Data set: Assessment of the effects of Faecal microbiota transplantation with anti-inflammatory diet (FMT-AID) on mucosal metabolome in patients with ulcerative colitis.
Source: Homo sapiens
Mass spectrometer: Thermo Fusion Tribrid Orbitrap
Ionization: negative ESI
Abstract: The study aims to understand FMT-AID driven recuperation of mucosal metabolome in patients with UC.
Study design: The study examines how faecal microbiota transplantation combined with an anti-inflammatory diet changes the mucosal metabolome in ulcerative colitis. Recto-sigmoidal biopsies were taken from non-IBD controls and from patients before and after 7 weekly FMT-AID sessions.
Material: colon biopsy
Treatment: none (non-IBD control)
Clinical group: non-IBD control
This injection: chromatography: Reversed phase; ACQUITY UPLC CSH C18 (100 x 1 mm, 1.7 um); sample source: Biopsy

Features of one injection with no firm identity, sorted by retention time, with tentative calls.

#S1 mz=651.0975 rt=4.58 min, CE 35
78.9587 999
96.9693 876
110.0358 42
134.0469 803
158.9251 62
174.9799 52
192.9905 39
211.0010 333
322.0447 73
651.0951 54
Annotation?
C19H25N8O14P2-; most likely C19H26N8O14P2 as [M-H]-. No structure assigned. Class: Pyrimidine nucleotides.
Peak assignments: 651.0951 = C19H25N8O14P2- (precursor) | 211.0010 = C5H8O7P- | 174.9799 = C5H4O5P- | 134.0469 = C5H4N5- | 110.0358 = C4H4N3O- | 96.9693 = H2O4P- | 78.9587 = O3P-
Possible structures for C19H26N8O14P2 [M-H]- (probability): 0.17 Nc1ccn(C2OC(COP(=O)(O)OC3C(CO)OC(n4cnc5c(N)ncnc54)C3O)C(OP(=O)(O)O)C2O)c(=O)n1 | 0.06 Nc1ccn(C2OC(COP(=O)(O)OC3C(COP(=O)(O)O)OC(n4cnc5c(N)ncnc54)C3O)C(O)C2O)c(=O)n1 | 0.05 Nc1ccn(C2OC(CO)C(OP(=O)(O)OCC3OC(n4cnc5c(N)ncnc54)C(O)C3OP(=O)(O)O)C2O)c(=O)n1 (in silico) | 0.04 Nc1ccn(C2OC(COP(=O)(O)OC3C(CO)OC(n4cnc5c(N)ncnc54)C3OP(=O)(O)O)C(O)C2O)c(=O)n1 | 0.68 other

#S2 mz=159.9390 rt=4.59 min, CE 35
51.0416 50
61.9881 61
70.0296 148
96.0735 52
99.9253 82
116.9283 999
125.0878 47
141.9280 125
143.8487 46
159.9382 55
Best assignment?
Likely inorganic or metal-containing ion.

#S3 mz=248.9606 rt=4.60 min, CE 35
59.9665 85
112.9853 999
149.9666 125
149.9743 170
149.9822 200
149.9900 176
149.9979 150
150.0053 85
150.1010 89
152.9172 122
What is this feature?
Likely inorganic or metal-containing ion.

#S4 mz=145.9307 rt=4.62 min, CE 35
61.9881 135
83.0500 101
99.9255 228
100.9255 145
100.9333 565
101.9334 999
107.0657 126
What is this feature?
Likely inorganic or metal-containing ion.

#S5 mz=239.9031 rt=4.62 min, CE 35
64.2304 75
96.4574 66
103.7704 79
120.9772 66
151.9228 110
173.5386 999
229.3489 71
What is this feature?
Best ion formula, uncertain: C6HCl3NO3-. This scan alone may not settle the call. Much of the strong signal is not assigned to this ion.

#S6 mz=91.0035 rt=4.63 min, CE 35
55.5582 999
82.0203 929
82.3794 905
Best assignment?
Likely inorganic or metal-containing ion. This scan alone may not settle the call.

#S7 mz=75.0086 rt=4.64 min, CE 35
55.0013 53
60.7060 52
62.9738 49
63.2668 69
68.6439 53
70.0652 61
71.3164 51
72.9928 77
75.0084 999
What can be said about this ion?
Best ion formula, uncertain: C2H3O3-.

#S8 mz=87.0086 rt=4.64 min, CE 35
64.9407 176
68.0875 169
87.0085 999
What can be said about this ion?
Ion formula C3H3O3-; adduct and structure open. May be an in-source fragment.

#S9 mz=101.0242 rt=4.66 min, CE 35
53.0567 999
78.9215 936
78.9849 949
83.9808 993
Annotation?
Ion formula C4H5O3-; adduct and structure open. This scan alone may not settle the call. Much of the strong signal is not assigned to this ion. The spectrum may be mixed.

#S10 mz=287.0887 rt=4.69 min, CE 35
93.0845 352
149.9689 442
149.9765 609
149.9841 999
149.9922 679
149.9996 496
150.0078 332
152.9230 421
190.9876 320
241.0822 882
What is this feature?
Ion formula C11H15N2O7-; adduct and structure open. This scan alone may not settle the call.

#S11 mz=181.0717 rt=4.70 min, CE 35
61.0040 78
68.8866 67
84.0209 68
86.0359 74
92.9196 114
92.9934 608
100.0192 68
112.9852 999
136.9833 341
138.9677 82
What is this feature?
Best ion formula, uncertain: C6H13O6-. Much of the strong signal is not assigned to this ion.

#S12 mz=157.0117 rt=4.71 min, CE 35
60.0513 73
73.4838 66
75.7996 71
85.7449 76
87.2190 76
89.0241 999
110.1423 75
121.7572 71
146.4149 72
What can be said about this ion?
Best ion formula, uncertain: C4H6NaO5-. Another ion of the same compound would help confirm this.
Peak assignments: 89.0241 = C3H5O3- (CHNaO2 lost)

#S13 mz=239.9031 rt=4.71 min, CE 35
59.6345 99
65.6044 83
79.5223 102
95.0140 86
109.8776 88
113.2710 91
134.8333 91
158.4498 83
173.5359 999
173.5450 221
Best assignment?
Best ion formula, uncertain: C6HCl3NO3-. This scan alone may not settle the call. Much of the strong signal is not assigned to this ion.

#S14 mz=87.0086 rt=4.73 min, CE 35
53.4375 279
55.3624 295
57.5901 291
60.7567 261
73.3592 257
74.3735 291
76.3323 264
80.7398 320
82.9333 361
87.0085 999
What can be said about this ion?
Ion formula C3H3O3-; adduct and structure open. May be an in-source fragment. Much of the strong signal is not assigned to this ion.

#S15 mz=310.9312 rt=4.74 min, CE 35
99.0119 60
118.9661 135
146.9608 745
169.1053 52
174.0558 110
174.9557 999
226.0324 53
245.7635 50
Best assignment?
Likely inorganic or metal-containing ion.

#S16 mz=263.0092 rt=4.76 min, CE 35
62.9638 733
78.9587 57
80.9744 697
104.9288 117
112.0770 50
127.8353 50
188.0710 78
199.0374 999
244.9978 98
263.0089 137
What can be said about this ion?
Best ion formula, uncertain: C5H13O8P2-.
Peak assignments: 263.0089 = C5H13O8P2- (precursor) | 244.9978 = C5H11O7P2- (H2O lost) | 80.9744 = H2O3P- (C5H11O5P lost) | 78.9587 = O3P- (C5H13O5P lost)

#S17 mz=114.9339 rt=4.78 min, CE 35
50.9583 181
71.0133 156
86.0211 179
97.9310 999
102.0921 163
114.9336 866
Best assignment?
Formula: undetermined. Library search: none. The spectrum may be mixed.

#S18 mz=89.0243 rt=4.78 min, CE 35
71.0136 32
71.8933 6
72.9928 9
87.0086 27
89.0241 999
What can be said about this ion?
C3H5O3-; most likely C3H6O3 as [M-H]-. No structure assigned.
Peak assignments: 89.0241 = C3H5O3- (precursor) | 72.9928 = C2HO3- (CH4 lost) | 71.0136 = C3H3O2- (H2O lost)
Possible structures for C3H6O3 [M-H]- (probability): 0.30 Lactic acid, CC(O)C(=O)O | 0.10 Dihydroxyacetone, O=C(CO)CO | 0.03 1,1-dihydroxypropan-2-one, CC(=O)C(O)O | 0.57 other

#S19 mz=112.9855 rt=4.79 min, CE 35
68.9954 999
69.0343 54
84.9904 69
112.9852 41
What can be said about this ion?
[M-H]- of C2HF3O2, probably Trifluoroacetic acid, O=C(O)C(F)(F)F. Class: Carboxylic acids and derivatives.
Peak assignments: 112.9852 = C2F3O2- (precursor) | 84.9904 = CF3O- (CO lost) | 68.9954 = CF3- (CO2 lost)
Possible structures for C2HF3O2 [M-H]- (probability): 0.81 Trifluoroacetic acid, O=C(O)C(F)(F)F | 0.19 other

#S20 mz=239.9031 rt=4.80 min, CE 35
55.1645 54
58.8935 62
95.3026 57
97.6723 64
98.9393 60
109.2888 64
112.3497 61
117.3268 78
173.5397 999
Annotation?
Reads as iron adduct ion (FeC3H4O7S-). This scan alone may not settle the call.

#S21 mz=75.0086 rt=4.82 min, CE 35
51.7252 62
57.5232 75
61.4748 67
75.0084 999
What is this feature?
Ion formula C2H3O3-; adduct and structure open. This scan alone may not settle the call.

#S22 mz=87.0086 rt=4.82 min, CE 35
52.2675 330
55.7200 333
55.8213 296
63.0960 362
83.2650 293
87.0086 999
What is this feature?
Best ion formula, uncertain: C3H3O3-. This scan alone may not settle the call. Much of the strong signal is not assigned to this ion.

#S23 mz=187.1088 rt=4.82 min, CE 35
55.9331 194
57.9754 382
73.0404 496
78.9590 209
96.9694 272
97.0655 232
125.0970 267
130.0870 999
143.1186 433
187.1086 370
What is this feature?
C8H15N2O3-; most likely C8H16N2O3 as [M-H]-. No structure assigned. Class: Carboxylic acids and derivatives. This scan alone may not settle the call.
Peak assignments: 187.1086 = C8H15N2O3- (precursor) | 143.1186 = C7H15N2O- (CO2 lost) | 130.0870 = C6H12NO2- (C2H3NO lost) | 97.0655 = C6H9O- (C2H6N2O2 lost) | 73.0404 = C2H5N2O- (C6H10O2 lost)
Possible structures for C8H16N2O3 [M-H]- (probability): 0.28 Gly-Leu, CC(C)CC(NC(=O)CN)C(=O)O | 0.72 other

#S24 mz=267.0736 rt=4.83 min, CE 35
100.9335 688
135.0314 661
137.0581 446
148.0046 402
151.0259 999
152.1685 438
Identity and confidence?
C10H11N4O5-; most likely C10H12N4O5 as [M-H]-. No structure assigned.
Peak assignments: 151.0259 = C5H3N4O2- (C5H8O3 lost) | 135.0314 = C5H3N4O- (C5H8O4 lost)
Possible structures for C10H12N4O5 [M-H]- (probability): 0.30 Inosine, O=c1nc[nH]c2c1ncn2C1OC(CO)C(O)C1O | 0.04 Allopurinol riboside, OCC1OC(n2ncc3c(O)ncnc32)C(O)C1O | 0.66 other

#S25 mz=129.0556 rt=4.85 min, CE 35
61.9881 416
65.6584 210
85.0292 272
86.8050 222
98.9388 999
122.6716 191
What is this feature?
Best ion formula, uncertain: C6H9O3-. This scan alone may not settle the call. Much of the strong signal is not assigned to this ion.

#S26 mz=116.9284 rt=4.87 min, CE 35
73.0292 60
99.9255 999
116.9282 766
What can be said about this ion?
Likely inorganic or metal-containing ion.

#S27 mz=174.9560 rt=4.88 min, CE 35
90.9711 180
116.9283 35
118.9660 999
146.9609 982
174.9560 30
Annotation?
Reads as calcium adduct ion (CaC3H3O6-).

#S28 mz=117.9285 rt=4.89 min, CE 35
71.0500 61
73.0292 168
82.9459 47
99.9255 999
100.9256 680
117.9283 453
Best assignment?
Likely inorganic or metal-containing ion.

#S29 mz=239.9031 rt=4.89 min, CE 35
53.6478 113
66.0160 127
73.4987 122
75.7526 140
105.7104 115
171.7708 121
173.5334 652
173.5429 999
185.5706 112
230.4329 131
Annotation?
Reads as iron adduct ion (FeC3H4O7S-). This scan alone may not settle the call.

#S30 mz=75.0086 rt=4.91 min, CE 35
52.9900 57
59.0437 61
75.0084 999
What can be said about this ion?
Ion formula C2H3O3-; adduct and structure open. This scan alone may not settle the call.
